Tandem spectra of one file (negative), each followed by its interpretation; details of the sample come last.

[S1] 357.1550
strong (>30%): 59.0138 [C2H3O2-] 87.0085 [C3H3O3-] 293.0706
medium (5-30%): 74.0741 165.0106 168.1095 189.9171
Interpretation: Tentative composition C17H25O8-. Estimated probability 0.65. The spectrum may be mixed. Retention time: 1.0 min. Collision energy 30.

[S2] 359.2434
strong (>30%): 59.0139 [C2H3O2-] 342.9609
medium (5-30%): 56.9692 87.0089 [C3H3O3-] 299.0251
Interpretation: Tentative composition C19H35O6-. Another ion of the same compound would help confirm this. Estimated probability 0.90. The spectrum may be mixed. Retention time: 1.0 min. Collision energy 30.

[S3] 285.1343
strong (>30%): 59.0137 [C2H3O2-]
medium (5-30%): 139.1722
Interpretation: Tentative composition C14H21O6-. This scan alone may not settle the call. Estimated probability 0.88. The spectrum may be mixed. Retention time: 1.0 min. Collision energy 30.

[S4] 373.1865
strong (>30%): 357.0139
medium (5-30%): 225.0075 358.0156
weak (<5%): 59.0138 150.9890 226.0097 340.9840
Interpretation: Tentative composition C18H29O8-. Another ion of the same compound would help confirm this. Some main peaks are unassigned, so the spectrum may be mixed. The spectrum may be mixed. Retention time: 1.0 min. Collision energy 30.

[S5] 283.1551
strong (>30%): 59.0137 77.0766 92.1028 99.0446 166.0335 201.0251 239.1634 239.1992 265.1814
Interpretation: Tentative composition C15H23O5-. This scan alone may not settle the call. The spectrum may be mixed. Retention time: 1.0 min. Collision energy 30.

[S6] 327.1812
strong (>30%): 59.0139 [C2H3O2-] 60.0779
medium (5-30%): 129.8272 276.0269
Interpretation: Tentative composition C17H27O6-. Estimated probability 0.77. The spectrum may be mixed. Retention time: 1.0 min. Collision energy 30.

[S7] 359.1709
strong (>30%): 59.0138 [C2H3O2-] 342.9620
medium (5-30%): 87.0085 [C3H3O3-] 299.0272
Interpretation: Ion formula C17H27O8-; adduct and structure open. This scan alone may not settle the call. Estimated probability 0.97. The spectrum may be mixed. Retention time: 1.0 min. Collision energy 30.

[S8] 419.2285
strong (>30%): 59.0139 [C2H3O2-] 87.0090 [C3H3O3-] 113.0612 [C6H9O2-] 113.1533 359.2440
Interpretation: Ion formula C20H35O9-; adduct and structure open. This scan alone may not settle the call. Estimated probability 0.92. The spectrum may be mixed. Retention time: 1.0 min. Collision energy 30.

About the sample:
Source: Caenorhabditis elegans
Instrument: Thermo Orbitrap ID-X Tribrid
Material: whole worms (day 1 adults)
Medium: NGM plates with OP50, 51 mM NaCl
Time: day 1 adult
Method: negative mode lipidomics, C18
Genotype: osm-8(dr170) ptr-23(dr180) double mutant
This injection: sample source: C.Elegans tissue
Project: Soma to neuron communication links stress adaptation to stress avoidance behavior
